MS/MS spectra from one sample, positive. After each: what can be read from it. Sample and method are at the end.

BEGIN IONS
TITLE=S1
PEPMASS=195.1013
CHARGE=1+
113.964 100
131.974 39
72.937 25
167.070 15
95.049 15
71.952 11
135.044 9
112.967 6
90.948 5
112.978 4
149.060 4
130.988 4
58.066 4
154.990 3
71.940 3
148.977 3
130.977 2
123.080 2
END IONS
Mass differences fit C2H4 to 167.070. Peaks explained: 167.070 C9H11O3+, 149.060 C9H9O2+, 135.044 C8H7O2+, 95.049 C6H7O+. Ion C11H15O3+, likely [M+H]+ of C11H14O3; structure open. Some main peaks are unassigned, so the spectrum may be mixed. RT 5.5 min.

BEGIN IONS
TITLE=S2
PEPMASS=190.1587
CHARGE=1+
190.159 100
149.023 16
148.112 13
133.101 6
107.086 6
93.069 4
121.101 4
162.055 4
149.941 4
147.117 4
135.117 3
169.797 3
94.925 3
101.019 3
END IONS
Mass differences fit C3H6 to 148.112. Ion formula probably C13H20N+. Confidence 0.74. RT 5.5 min.
Structure candidates for C13H19N [M+H]+, most likely first: 2-(3-isocyanopropyl)-6,6-dimethylbicyclo[3.1.1]hept-2-ene, [C-]#[N+]CCCC1=CCC2CC1C2(C)C, p=13%; CC1(C)CCC=C2CC(C#N)CCC21, p=8%; CC(C#N)CC1=CCC2CC1C2(C)C, p=5%; something else, p=74%

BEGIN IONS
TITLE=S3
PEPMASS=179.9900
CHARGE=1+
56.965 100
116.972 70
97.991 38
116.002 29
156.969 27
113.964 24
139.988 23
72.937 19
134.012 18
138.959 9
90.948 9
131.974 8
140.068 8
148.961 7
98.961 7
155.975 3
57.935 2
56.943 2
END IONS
Likely inorganic or metal-containing ion. Confidence 0.80. RT 5.5 min.

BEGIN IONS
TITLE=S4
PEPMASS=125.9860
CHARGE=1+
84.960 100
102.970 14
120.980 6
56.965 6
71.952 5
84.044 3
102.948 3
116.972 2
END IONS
Probably not a sample metabolite as such: calcium adduct ion, CaC3H4NO2+. Confidence 0.65. RT 5.6 min.

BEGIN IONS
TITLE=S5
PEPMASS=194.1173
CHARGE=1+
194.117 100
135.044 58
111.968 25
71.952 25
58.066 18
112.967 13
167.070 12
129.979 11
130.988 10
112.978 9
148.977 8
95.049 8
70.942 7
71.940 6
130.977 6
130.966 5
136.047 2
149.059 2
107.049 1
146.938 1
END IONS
Mass differences fit C3H9N to 135.044. Ion C11H16NO2+, likely [M]+ of C11H16NO2; structure open. RT 5.6 min.

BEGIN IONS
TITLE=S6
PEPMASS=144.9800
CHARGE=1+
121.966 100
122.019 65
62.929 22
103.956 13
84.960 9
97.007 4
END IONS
Likely inorganic or metal-containing ion. Confidence 0.80. RT 5.6 min.

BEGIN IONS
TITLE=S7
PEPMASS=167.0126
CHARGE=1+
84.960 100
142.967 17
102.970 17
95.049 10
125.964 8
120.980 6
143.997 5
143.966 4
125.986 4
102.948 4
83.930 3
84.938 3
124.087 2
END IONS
Likely inorganic or metal-containing ion. Confidence 0.80. RT 5.7 min.

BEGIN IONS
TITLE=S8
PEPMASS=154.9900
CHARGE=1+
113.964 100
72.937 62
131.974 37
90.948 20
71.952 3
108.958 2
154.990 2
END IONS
Likely inorganic or metal-containing ion. Confidence 0.80. RT 5.7 min.

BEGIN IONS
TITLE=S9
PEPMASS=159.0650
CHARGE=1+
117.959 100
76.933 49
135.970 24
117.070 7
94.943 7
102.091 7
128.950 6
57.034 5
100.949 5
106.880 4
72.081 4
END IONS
Likely inorganic or metal-containing ion. Confidence 0.80. RT 5.7 min.

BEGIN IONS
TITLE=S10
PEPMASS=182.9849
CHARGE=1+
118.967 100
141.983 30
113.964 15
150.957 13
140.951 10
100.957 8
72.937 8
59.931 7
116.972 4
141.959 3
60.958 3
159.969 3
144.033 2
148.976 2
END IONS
Likely inorganic or metal-containing ion. Confidence 0.80. RT 5.7 min.

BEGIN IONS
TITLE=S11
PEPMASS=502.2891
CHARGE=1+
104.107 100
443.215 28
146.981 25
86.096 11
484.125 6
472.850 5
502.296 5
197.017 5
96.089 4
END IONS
Mass differences fit C3H9N to 443.215. Main product ions: 443.215 C20H37NaO7P+, 146.981 C2H5NaO4P+, 104.107 C5H14NO+, 86.096 C5H12N+. Ion C23H46NNaO7P+, likely [M+Na]+ of C23H46NO7P; structure open. Likely class: Glycerophospholipids. Confidence 0.97. RT 5.7 min.

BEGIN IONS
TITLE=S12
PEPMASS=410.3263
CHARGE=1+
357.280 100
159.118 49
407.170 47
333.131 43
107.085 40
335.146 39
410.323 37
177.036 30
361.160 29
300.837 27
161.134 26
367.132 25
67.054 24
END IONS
Ion formula C24H44NO4+; adduct and structure open. RT 5.7 min.

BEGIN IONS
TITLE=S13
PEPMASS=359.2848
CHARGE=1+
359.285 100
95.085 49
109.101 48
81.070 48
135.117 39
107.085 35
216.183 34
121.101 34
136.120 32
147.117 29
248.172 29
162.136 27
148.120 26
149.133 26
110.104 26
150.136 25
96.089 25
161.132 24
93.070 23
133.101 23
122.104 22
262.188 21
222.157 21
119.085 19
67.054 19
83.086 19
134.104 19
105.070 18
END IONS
Fragments with one fitting formula: 149.133 C11H17+, 147.117 C11H15+, 135.117 C10H15+, 121.101 C9H13+, 109.101 C8H13+, 107.085 C8H11+, 95.085 C7H11+, 81.070 C6H9+. Formula: undetermined. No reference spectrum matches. RT 5.8 min.

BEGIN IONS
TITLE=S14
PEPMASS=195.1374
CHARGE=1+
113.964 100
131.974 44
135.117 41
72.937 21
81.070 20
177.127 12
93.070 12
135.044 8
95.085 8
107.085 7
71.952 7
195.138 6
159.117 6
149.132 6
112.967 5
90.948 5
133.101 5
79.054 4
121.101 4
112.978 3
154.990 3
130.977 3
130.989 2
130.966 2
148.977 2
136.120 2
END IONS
Mass differences fit H2O to 177.127, C2H4O2 to 135.117. Ion C12H19O2+, likely [M+H]+ of C12H18O2; structure open. Some main peaks are unassigned, so the spectrum may be mixed. RT 5.8 min.

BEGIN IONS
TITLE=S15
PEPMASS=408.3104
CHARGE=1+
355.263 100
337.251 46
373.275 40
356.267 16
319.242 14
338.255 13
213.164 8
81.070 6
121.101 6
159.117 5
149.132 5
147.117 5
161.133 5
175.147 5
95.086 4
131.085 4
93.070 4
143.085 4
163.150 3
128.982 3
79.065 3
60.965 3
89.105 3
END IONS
Mass differences fit H2O + NH3 to 373.275. Likely 7alpha-hydroxy-3-oxo-5beta-cholan-24-oate, CC(CCC(=O)O)C1CCC2C3C(O)CC4CC(=O)CCC4(C)C3CCC12C or a close isomer (C24H38O4, [M+NH4]+). Likely class: Steroids and steroid derivatives. Confidence 0.82. RT 5.8 min.
Structure candidates for C24H38O4 [M+NH4]+, most likely first: 12alpha-hydroxy-3-oxo-5beta-cholan-24-oate, CC(CCC(=O)O)C1CCC2C3CCC4CC(=O)CCC4(C)C3CC(O)C12C, p=28%; 7alpha-hydroxy-3-oxo-5beta-cholan-24-oate, CC(CCC(=O)O)C1CCC2C3C(O)CC4CC(=O)CCC4(C)C3CCC12C, p=21%; CC(CCC(=O)O)C1CCC2C3CC(=O)C4CC(O)CCC4(C)C3CCC12C, p=3%; something else, p=48%

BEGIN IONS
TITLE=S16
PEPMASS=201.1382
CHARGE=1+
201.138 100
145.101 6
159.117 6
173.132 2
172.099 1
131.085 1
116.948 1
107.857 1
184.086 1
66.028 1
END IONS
Peaks explained: 159.117 C12H15+, 145.101 C11H13+, 131.085 C10H11+. Ion C13H17N2+, likely [M+H]+ of C13H16N2; structure open. Confidence 0.85. RT 5.8 min.

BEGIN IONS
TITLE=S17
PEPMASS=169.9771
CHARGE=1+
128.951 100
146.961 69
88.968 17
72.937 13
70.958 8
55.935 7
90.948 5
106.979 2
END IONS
Likely inorganic or metal-containing ion. Confidence 0.80. RT 5.9 min.

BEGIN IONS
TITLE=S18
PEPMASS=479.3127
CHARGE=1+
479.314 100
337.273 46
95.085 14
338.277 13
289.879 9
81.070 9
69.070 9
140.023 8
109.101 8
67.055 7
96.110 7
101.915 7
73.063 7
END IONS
Fragments with one fitting formula: 109.101 C8H13+, 95.085 C7H11+, 81.070 C6H9+, 69.070 C5H9+, 67.055 C5H7+. Formula: undetermined. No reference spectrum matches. RT 5.9 min.

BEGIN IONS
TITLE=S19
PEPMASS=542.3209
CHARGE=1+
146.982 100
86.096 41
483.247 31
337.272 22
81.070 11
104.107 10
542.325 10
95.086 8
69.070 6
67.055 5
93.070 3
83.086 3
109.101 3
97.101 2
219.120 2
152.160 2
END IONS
Mass differences fit C3H9N to 483.247. Probably LPC 18:2, C26H50NO7P, as [M+Na]+. Confidence 0.83. RT 5.9 min.

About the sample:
Organism or sample type: Rattus norvegicus
Mass spectrometer: Q Exactive
This injection: setting: site MI; extract: 50% MeOH; material: cecum; method: C18 reverse phase, positive mode, Q Exactive
Project: CMI - SEED - Cecum Metabolomics
